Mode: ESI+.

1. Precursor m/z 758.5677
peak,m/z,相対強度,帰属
1,478.3876,438,C29H52NO4+
2,479.3777,116,C29H51O5+
3,496.3301,1000,
4,497.3404,301,C28H50O5P+
5,502.3315,791,C26H49NO6P+
6,503.3372,231,
7,520.3376,206,C26H51NO7P+
8,521.3370,72,
9,575.5021,242,C37H67O4+
10,576.4832,114,
Interpretation: Ion formula probably C42H81NO8P+. This scan alone may not settle the call. It comes off at 13.6 min.

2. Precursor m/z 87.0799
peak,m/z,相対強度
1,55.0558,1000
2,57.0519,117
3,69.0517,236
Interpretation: Ion formula probably C5H11O+. This scan alone may not settle the call. Much of the strong signal is not assigned to this ion. It comes off at 13.6 min.

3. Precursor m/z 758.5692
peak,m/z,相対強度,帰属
1,478.3891,419,C29H52NO4+
2,479.3928,121,
3,496.3918,1000,C29H55NO3P+
4,497.3608,297,C25H54O7P+
5,502.3652,773,C27H53NO5P+
6,503.3632,258,
7,520.3679,191,
8,521.3713,80,
9,575.5328,266,
10,576.5534,108,
Interpretation: Ion formula probably C42H81NO8P+. This scan alone may not settle the call. It comes off at 13.7 min.

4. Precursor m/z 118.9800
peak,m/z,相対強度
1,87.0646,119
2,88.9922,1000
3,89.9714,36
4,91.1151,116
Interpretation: Likely inorganic or metal-containing ion. This scan alone may not settle the call. It comes off at 13.6 min.

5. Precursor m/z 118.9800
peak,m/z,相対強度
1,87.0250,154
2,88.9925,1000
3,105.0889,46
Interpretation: Likely inorganic or metal-containing ion. This scan alone may not settle the call. It comes off at 13.6 min.

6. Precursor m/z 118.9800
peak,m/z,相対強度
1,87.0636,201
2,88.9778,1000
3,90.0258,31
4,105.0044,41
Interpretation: Likely inorganic or metal-containing ion. This scan alone may not settle the call. It comes off at 13.6 min.

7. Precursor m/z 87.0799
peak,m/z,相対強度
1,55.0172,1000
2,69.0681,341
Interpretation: Ion formula probably C5H11O+. This scan alone may not settle the call. Much of the strong signal is not assigned to this ion. It comes off at 13.7 min.

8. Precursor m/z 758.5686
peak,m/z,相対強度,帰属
1,478.3990,377,C26H57NO4P+
2,479.4103,138,C30H55O4+
3,496.3923,1000,C29H55NO3P+
4,497.3935,279,
5,502.3881,758,
6,503.3688,261,
7,520.3390,193,C26H51NO7P+
8,521.3353,89,
9,575.5452,279,C38H71O3+
10,576.5314,120,
Interpretation: Ion formula probably C42H81NO8P+. This scan alone may not settle the call. It comes off at 13.7 min.

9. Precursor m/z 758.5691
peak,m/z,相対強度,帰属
1,478.3702,437,
2,479.3627,111,C29H52O3P+
3,496.3710,1000,
4,497.3610,308,C25H54O7P+
5,502.3521,777,C23H53NO8P+
6,503.3470,266,C27H52O6P+
7,520.3370,186,C26H51NO7P+
8,521.3011,95,
9,575.5259,252,
10,576.5464,110,
Interpretation: Ion formula probably C42H81NO8P+. This scan alone may not settle the call. It comes off at 13.7 min.

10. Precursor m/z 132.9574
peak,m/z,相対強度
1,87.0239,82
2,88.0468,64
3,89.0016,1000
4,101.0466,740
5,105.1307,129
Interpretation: Likely inorganic or metal-containing ion. This scan alone may not settle the call. It comes off at 13.6 min.

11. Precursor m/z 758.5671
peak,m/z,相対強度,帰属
1,478.3588,443,
2,479.3587,112,
3,496.3365,1000,C24H51NO7P+
4,497.3145,310,
5,502.3237,776,
6,503.3203,280,
7,520.2912,203,
8,521.2742,72,
9,575.5177,280,
10,576.4985,115,C36H66NO4+
Interpretation: Ion formula probably C42H81NO8P+. This scan alone may not settle the call. It comes off at 13.6 min.

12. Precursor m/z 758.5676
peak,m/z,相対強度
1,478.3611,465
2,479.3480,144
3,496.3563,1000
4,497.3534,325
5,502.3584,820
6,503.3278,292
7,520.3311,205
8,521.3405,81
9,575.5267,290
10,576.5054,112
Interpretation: Ion formula probably C42H81NO8P+. This scan alone may not settle the call. It comes off at 13.6 min.

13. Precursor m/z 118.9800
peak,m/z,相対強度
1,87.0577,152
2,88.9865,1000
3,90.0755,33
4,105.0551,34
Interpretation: Likely inorganic or metal-containing ion. This scan alone may not settle the call. It comes off at 13.7 min.

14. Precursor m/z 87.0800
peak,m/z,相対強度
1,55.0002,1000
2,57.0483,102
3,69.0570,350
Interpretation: Ion formula C5H11O+; adduct and structure open. This scan alone may not settle the call. Much of the strong signal is not assigned to this ion. It comes off at 13.7 min.

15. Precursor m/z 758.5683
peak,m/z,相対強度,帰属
1,478.3784,433,
2,479.4059,118,
3,496.3697,1000,
4,497.3673,285,
5,502.3669,802,C27H53NO5P+
6,503.3765,272,
7,520.3479,178,
8,521.3293,79,
9,575.5510,261,C35H76O3P+
10,576.5618,117,
Interpretation: Ion formula probably C42H81NO8P+. This scan alone may not settle the call. It comes off at 13.6 min.

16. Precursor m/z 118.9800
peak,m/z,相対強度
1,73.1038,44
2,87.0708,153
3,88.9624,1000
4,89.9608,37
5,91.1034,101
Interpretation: Likely inorganic or metal-containing ion. This scan alone may not settle the call. It comes off at 13.6 min.

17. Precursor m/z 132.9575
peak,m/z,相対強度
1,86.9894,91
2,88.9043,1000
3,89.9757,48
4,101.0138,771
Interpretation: Likely inorganic or metal-containing ion. This scan alone may not settle the call. It comes off at 13.6 min.

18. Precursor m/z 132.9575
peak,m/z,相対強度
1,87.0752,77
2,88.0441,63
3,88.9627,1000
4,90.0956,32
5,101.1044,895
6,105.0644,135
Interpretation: Likely inorganic or metal-containing ion. This scan alone may not settle the call. It comes off at 13.6 min.

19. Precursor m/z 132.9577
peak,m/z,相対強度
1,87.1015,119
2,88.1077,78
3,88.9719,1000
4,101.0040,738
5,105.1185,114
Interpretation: Likely inorganic or metal-containing ion. This scan alone may not settle the call. It comes off at 13.7 min.

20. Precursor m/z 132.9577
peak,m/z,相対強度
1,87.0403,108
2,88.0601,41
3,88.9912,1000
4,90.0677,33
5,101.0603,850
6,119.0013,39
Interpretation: Likely inorganic or metal-containing ion. This scan alone may not settle the call. It comes off at 13.7 min.

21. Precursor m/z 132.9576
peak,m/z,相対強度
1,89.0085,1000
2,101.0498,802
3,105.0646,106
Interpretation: Likely inorganic or metal-containing ion. This scan alone may not settle the call. It comes off at 13.6 min.

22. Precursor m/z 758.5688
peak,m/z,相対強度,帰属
1,478.3713,407,
2,479.3531,137,
3,496.3501,1000,
4,497.3387,287,C28H50O5P+
5,502.3239,830,
6,503.3301,276,
7,504.3312,73,
8,520.3145,192,
9,575.4813,259,
10,576.5146,121,
Interpretation: Ion formula probably C42H81NO8P+. This scan alone may not settle the call. It comes off at 13.6 min.

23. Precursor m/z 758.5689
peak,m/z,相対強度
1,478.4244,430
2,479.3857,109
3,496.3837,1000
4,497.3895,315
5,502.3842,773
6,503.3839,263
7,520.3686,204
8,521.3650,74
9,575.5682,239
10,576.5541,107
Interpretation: Ion formula probably C42H81NO8P+. This scan alone may not settle the call. It comes off at 13.7 min.

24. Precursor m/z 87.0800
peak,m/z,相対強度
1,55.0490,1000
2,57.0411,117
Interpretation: Ion formula probably C5H11O+. This scan alone may not settle the call. Much of the strong signal is not assigned to this ion. It comes off at 13.6 min.

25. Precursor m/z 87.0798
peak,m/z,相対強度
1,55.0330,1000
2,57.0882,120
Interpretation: Ion formula probably C5H11O+. This scan alone may not settle the call. Much of the strong signal is not assigned to this ion. It comes off at 13.6 min.

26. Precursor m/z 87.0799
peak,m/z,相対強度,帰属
1,55.0544,1000,C4H7+
2,57.0576,133,
3,69.0797,312,
Interpretation: Ion formula probably C5H11O+. It comes off at 13.6 min.

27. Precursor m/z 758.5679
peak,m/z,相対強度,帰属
1,478.3693,406,
2,479.3792,135,
3,496.3425,1000,C24H51NO7P+
4,497.3664,293,
5,502.3459,744,C23H53NO8P+
6,503.3333,268,
7,520.3391,185,C26H51NO7P+
8,521.3282,78,C26H50O8P+
9,575.5209,268,
10,576.5421,109,
Interpretation: Ion formula probably C42H81NO8P+. This scan alone may not settle the call. It comes off at 13.6 min.

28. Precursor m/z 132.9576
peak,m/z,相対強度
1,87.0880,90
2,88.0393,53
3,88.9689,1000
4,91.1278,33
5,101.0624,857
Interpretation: Likely inorganic or metal-containing ion. This scan alone may not settle the call. It comes off at 13.7 min.

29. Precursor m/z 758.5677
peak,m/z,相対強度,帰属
1,478.3324,451,C24H49NO6P+
2,479.3455,131,
3,496.3306,1000,
4,497.3427,306,
5,502.3182,844,
6,503.3341,294,
7,520.3088,196,
8,521.3221,73,C26H50O8P+
9,575.5123,246,
10,576.4830,131,
Interpretation: Ion formula probably C42H81NO8P+. This scan alone may not settle the call. It comes off at 13.6 min.

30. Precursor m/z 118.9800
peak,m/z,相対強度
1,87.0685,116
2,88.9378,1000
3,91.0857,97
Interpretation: Likely inorganic or metal-containing ion. This scan alone may not settle the call. It comes off at 13.6 min.

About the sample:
Species: Homo sapiens
MS platform: LTQ Orbitrap Velos (Thermo Scientific)
Material: maternal plasma
Dataset: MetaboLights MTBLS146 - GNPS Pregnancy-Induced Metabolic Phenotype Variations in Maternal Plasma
Tags: Homo sapiens
MassIVE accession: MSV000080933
